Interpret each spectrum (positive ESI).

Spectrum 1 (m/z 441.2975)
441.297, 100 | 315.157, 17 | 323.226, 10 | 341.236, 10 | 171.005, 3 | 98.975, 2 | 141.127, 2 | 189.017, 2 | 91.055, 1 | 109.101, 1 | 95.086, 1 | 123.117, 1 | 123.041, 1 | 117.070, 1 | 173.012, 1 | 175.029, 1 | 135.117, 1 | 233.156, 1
Likely formula C26H42O4 ([M+Na]+, ion C26H42NaO4+). RT = 2491 s

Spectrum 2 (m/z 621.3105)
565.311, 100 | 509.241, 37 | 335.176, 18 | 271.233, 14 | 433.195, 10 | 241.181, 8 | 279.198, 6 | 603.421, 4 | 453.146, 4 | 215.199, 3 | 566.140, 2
The ion is C33H51O7P2+. A better scan would help confirm this. Some main peaks are unassigned, so the spectrum may be mixed. RT = 2496 s

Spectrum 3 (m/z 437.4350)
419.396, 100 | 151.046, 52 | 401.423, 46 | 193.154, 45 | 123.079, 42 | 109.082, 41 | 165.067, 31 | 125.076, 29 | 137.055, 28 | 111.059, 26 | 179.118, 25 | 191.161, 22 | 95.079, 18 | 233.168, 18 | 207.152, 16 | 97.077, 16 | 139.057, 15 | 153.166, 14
The ion is C29H57O2+. A better scan would help confirm this. Some main peaks are unassigned, so the spectrum may be mixed. RT = 2513 s

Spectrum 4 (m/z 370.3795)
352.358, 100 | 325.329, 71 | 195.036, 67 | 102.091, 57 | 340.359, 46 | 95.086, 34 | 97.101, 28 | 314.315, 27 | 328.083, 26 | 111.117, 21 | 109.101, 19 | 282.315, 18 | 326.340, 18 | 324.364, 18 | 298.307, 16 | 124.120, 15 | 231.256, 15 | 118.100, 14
By mass alone: 111.117 C8H15+, 109.101 C8H13+, 102.091 C5H12NO+, 97.101 C7H13+, 95.086 C7H11+. No confident formula. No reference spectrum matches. RT = 2516 s

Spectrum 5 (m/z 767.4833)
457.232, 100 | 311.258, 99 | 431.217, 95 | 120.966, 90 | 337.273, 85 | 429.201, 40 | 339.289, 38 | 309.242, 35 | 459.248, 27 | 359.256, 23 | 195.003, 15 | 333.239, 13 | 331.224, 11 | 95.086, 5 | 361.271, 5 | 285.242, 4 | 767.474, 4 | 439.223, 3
Likely formula C40H73O10P ([M+Na]+, ion C40H73NaO10P+). Class: Glycerophospholipids. Estimated probability 0.83. RT = 2519 s.
Fragment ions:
- m/z 767.474 C40H73NaO10P+ precursor
- m/z 457.232 C21H39NaO7P+
- m/z 429.201 C19H35NaO7P+
- m/z 361.271 C21H38NaO3+
- m/z 359.256 C21H36NaO3+
- m/z 339.289 C21H39O3+
- m/z 337.273 C21H37O3+
- m/z 333.239 C19H34NaO3+
- m/z 331.224 C19H32NaO3+
- m/z 311.258 C19H35O3+
- m/z 309.242 C19H33O3+
- m/z 195.003 C3H9NaO6P+
- m/z 95.086 C7H11+

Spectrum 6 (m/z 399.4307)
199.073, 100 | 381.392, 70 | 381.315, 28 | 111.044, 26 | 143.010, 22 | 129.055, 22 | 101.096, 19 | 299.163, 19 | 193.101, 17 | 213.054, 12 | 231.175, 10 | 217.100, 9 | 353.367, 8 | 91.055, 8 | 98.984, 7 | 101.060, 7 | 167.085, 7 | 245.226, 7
By mass alone: 101.096 C6H13O+, 101.060 C5H9O2+, 91.055 C7H7+. No confident formula. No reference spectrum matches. RT = 2525 s

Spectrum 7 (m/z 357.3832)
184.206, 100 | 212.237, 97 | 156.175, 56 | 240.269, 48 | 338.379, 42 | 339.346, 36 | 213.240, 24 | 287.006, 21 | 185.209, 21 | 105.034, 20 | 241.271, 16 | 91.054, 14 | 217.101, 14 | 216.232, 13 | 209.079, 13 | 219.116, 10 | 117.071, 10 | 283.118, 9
By mass alone: 156.175 C10H22N+, 117.071 C9H9+, 91.054 C7H7+. Tentative formulas, best first: C22H49N2O+, score 0.34. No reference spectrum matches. RT = 2541 s

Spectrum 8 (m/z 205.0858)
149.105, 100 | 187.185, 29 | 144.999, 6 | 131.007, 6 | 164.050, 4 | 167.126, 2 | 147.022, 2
Best ion formula, uncertain: C12H13O3+. A better scan would help confirm this. Some main peaks are unassigned, so the spectrum may be mixed. RT = 2544 s

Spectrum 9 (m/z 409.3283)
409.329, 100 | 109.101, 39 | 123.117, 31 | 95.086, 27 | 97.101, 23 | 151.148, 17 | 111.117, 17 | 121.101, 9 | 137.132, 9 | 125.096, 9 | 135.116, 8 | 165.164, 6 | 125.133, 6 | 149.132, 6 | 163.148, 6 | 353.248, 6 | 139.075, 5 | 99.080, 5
By mass alone: 165.164 C12H21+, 163.148 C12H19+, 151.148 C11H19+, 149.132 C11H17+, 137.132 C10H17+, 135.116 C10H15+, 125.133 C9H17+, 123.117 C9H15+, 121.101 C9H13+, 111.117 C8H15+, 109.101 C8H13+, 97.101 C7H13+, 95.086 C7H11+. Tentative formulas, best first: C25H45O4+, score 0.48. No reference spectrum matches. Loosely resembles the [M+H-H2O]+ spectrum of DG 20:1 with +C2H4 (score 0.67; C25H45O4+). RT = 2547 s

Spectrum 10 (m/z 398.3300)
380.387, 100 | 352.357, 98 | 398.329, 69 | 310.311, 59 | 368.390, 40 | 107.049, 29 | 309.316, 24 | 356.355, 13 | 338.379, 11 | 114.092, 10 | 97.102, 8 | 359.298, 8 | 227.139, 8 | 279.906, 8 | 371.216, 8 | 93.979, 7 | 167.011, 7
By mass alone: 114.092 C6H12NO+, 97.102 C7H13+. No confident formula. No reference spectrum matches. RT = 2554 s

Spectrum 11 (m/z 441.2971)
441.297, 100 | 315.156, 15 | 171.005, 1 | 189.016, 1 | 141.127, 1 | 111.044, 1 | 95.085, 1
[M+Na]+ of C26H42O4; a weak lead is Diisononyl phthalate, CC(C)CCCCCCOC(=O)c1ccccc1C(=O)OCCCCCCC(C)C or something close to it. Class: Benzene and substituted derivatives. Estimated probability 0.63. RT = 2556 s.
Fragment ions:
- m/z 441.297 C26H42NaO4+ precursor
- m/z 315.156 C17H24NaO4+
- m/z 189.016 C8H6NaO4+
- m/z 141.127 C9H17O+
- m/z 111.044 C6H7O2+
Chance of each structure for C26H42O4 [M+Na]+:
- Diisononyl phthalate, CC(C)CCCCCCOC(=O)c1ccccc1C(=O)OCCCCCCC(C)C: 0.63
- Bis(3,5,5-trimethylhexyl) phthalate, CC(CCOC(=O)c1ccccc1C(=O)OCCC(C)CC(C)(C)C)CC(C)(C)C: 0.09
- Dinonyl phthalate, CCCCCCCCCOC(=O)c1ccccc1C(=O)OCCCCCCCCC: 0.05
- Di(2,6-dimethyl-4-heptyl) phthalate, CC(C)CC(CC(C)C)OC(=O)c1ccccc1C(=O)OC(CC(C)C)CC(C)C: 0.04
- not listed: 0.19

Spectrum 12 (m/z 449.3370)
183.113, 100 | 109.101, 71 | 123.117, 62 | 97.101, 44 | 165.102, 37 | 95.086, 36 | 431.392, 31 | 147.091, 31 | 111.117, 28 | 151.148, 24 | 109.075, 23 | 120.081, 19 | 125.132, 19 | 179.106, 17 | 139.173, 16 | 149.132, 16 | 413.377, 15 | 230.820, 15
Best ion formula, uncertain: C26H45N2O4+. Estimated probability 0.62. RT = 2573 s.
Fragment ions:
- m/z 183.113 C9H15N2O2+
- m/z 179.106 C11H15O2+
- m/z 165.102 C9H13N2O+
- m/z 151.148 C11H19+
- m/z 149.132 C11H17+
- m/z 147.091 C9H11N2+
- m/z 125.132 C9H17+
- m/z 123.117 C9H15+
- m/z 120.081 C8H10N+
- m/z 111.117 C8H15+
- m/z 109.101 C8H13+
- m/z 109.075 C6H9N2+
- m/z 97.101 C7H13+
- m/z 95.086 C7H11+

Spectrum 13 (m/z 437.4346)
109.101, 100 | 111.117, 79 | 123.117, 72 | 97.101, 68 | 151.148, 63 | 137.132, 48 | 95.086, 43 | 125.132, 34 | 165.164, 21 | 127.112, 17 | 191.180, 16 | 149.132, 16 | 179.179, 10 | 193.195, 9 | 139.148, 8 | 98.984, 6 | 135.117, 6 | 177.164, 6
Likely formula C29H56O2 ([M+H]+, ion C29H57O2+). Estimated probability 0.86. RT = 2574 s.
Fragment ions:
- m/z 193.195 C14H25+
- m/z 191.180 C14H23+
- m/z 179.179 C13H23+
- m/z 177.164 C13H21+
- m/z 165.164 C12H21+
- m/z 151.148 C11H19+
- m/z 149.132 C11H17+
- m/z 139.148 C10H19+
- m/z 137.132 C10H17+
- m/z 135.117 C10H15+
- m/z 127.112 C8H15O+
- m/z 125.132 C9H17+
- m/z 123.117 C9H15+
- m/z 111.117 C8H15+
- m/z 109.101 C8H13+
- m/z 97.101 C7H13+
- m/z 95.086 C7H11+

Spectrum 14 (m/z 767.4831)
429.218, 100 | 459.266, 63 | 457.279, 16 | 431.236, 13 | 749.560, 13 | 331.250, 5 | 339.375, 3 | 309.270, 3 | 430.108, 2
The ion is C40H73NaO10P+. A better scan would help confirm this. RT = 2582 s

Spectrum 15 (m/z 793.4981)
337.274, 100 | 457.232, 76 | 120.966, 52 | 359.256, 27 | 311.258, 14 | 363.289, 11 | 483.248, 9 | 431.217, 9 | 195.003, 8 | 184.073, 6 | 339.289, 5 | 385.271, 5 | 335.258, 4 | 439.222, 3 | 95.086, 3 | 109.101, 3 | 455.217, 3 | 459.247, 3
Best ion formula, uncertain: C42H75NaO10P+. RT = 2590 s.
Fragment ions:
- m/z 363.289 C23H39O3+
- m/z 337.274 C21H37O3+
- m/z 335.258 C21H35O3+
- m/z 311.258 C19H35O3+
- m/z 195.003 C3H9NaO6P+

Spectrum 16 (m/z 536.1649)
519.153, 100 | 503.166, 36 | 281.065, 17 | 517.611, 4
Likely siloxane background ion. A better scan would help confirm this. Estimated probability 0.93. RT = 2593 s

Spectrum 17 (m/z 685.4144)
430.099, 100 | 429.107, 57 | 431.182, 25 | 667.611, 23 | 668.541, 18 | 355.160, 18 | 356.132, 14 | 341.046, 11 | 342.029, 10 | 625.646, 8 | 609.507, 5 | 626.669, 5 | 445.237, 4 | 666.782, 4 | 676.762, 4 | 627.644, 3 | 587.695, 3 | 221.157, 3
Likely siloxane background ion. A better scan would help confirm this. Estimated probability 0.93. RT = 2598 s

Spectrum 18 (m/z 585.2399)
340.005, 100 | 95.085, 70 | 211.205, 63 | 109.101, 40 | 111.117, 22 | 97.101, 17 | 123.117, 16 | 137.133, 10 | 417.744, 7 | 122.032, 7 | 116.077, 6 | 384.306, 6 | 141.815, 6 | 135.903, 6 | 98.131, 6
By mass alone: 137.133 C10H17+, 123.117 C9H15+, 111.117 C8H15+, 109.101 C8H13+, 97.101 C7H13+, 95.085 C7H11+. No confident formula. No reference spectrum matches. RT = 2601 s

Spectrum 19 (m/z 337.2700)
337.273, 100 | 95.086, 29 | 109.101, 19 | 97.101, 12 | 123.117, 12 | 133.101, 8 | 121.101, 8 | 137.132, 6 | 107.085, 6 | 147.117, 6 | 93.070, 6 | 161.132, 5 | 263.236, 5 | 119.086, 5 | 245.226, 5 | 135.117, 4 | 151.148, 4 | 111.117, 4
By mass alone: 137.132 C10H17+, 135.117 C10H15+, 133.101 C10H13+, 123.117 C9H15+, 121.101 C9H13+, 119.086 C9H11+, 111.117 C8H15+, 109.101 C8H13+, 107.085 C8H11+, 97.101 C7H13+, 95.086 C7H11+, 93.070 C7H9+. No confident formula. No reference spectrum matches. RT = 2606 s

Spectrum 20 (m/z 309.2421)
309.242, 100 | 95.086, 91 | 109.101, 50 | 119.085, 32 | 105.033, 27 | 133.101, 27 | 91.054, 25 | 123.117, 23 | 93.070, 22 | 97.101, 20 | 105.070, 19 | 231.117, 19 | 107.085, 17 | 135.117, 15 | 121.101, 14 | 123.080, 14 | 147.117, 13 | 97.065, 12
A weak lead: MG 16:2, C19H34O4, [M+H-H2O]+. Estimated probability 0.55. RT = 2614 s.
Fragment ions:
- m/z 309.242 C19H33O3+ precursor
- m/z 147.117 C11H15+
- m/z 135.117 C10H15+
- m/z 133.101 C10H13+
- m/z 123.117 C9H15+
- m/z 123.080 C8H11O+
- m/z 121.101 C9H13+
- m/z 119.085 C9H11+
- m/z 109.101 C8H13+
- m/z 107.085 C8H11+
- m/z 105.070 C8H9+
- m/z 105.033 C7H5O+
- m/z 97.101 C7H13+
- m/z 97.065 C6H9O+
- m/z 95.086 C7H11+
- m/z 93.070 C7H9+
- m/z 91.054 C7H7+

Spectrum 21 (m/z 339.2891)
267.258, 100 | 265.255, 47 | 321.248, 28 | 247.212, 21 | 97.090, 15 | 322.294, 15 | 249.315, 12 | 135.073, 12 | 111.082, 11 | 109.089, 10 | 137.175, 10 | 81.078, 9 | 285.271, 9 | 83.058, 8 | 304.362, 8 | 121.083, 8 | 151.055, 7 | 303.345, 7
The ion is C21H39O3+. A better scan would help confirm this. Some main peaks are unassigned, so the spectrum may be mixed. RT = 2639 s

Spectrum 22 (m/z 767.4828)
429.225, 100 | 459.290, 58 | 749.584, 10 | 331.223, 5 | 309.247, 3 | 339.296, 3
Likely formula C40H73O10P ([M+Na]+, ion C40H73NaO10P+). Class: Glycerophospholipids. A better scan would help confirm this. Estimated probability 0.87. RT = 2643 s.
Fragment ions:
- m/z 331.223 C19H32NaO3+

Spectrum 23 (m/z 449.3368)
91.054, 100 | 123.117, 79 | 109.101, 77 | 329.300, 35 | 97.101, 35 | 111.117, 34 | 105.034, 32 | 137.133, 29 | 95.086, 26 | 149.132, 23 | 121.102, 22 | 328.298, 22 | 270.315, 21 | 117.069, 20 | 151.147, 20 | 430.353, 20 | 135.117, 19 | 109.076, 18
Best ion formula, uncertain: C26H45N2O4+. Estimated probability 0.84. RT = 2650 s.
Fragment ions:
- m/z 270.315 C18H40N+
- m/z 151.147 C11H19+
- m/z 149.132 C11H17+
- m/z 137.133 C10H17+
- m/z 135.117 C10H15+
- m/z 123.117 C9H15+
- m/z 121.102 C9H13+
- m/z 117.069 C9H9+
- m/z 111.117 C8H15+
- m/z 109.101 C8H13+
- m/z 109.076 C6H9N2+
- m/z 105.034 C7H5O+
- m/z 97.101 C7H13+
- m/z 95.086 C7H11+
- m/z 91.054 C7H7+

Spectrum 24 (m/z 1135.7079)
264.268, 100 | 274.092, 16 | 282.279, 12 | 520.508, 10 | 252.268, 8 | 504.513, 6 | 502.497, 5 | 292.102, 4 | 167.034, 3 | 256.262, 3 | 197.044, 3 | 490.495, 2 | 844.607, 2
[M+H-H2O]+ of C57H104N2O21; a weak lead is GM3 d18:1/16:0, CCCCCCCCCCCCCC=CC(O)C(COC1OC(CO)C(OC2OC(CO)C(O)C(OC3(C(=O)O)CC(O)C(NC(C)=O)C(C(O)C(O)CO)O3)C2O)C(O)C1O)NC(=O)CCCCCCCCCCCCCCC or something close to it. Class: Sphingolipids. Estimated probability 0.51. RT = 2651 s.
Fragment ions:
- m/z 504.513 C34H66NO+
- m/z 502.497 C34H64NO+
- m/z 282.279 C18H36NO+
- m/z 274.092 C11H16NO7+
- m/z 264.268 C18H34N+
- m/z 252.268 C17H34N+
Chance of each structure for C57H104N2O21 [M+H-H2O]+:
- GM3 d18:1/16:0, CCCCCCCCCCCCCC=CC(O)C(COC1OC(CO)C(OC2OC(CO)C(O)C(OC3(C(=O)O)CC(O)C(NC(C)=O)C(C(O)C(O)CO)O3)C2O)C(O)C1O)NC(=O)CCCCCCCCCCCCCCC: 0.30
- not listed: 0.70

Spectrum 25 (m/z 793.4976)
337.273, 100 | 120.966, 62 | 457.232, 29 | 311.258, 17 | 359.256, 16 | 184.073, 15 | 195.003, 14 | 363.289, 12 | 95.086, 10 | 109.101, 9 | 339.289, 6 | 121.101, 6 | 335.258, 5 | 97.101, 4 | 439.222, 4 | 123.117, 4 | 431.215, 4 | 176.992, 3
Best ion formula, uncertain: C42H75NaO10P+. RT = 2658 s.
Fragment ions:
- m/z 457.232 C21H39NaO7P+
- m/z 363.289 C23H39O3+
- m/z 359.256 C21H36NaO3+
- m/z 339.289 C21H39O3+
- m/z 335.258 C21H35O3+
- m/z 311.258 C19H35O3+
- m/z 195.003 C3H9NaO6P+
- m/z 184.073 C9H12O4+•
- m/z 121.101 C9H13+
- m/z 109.101 C8H13+
- m/z 95.086 C7H11+

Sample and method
Species: Homo sapiens
Instrument: LTQ Orbitrap Velos
Study design: Lipidomics of primary human airway epithelial cells infected with recombinant icMERS-CoV or mock-treated, sampled over a 0 to 48 h time course. The design compares infected with time-matched mock cells to define the host lipid response.
Material: primary human airway epithelial cells
Treatment: icMERS-CoV infection
Time: 12 h
Method: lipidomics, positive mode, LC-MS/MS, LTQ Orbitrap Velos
Extract: MPLEx chloroform/methanol, lipid phase
Title: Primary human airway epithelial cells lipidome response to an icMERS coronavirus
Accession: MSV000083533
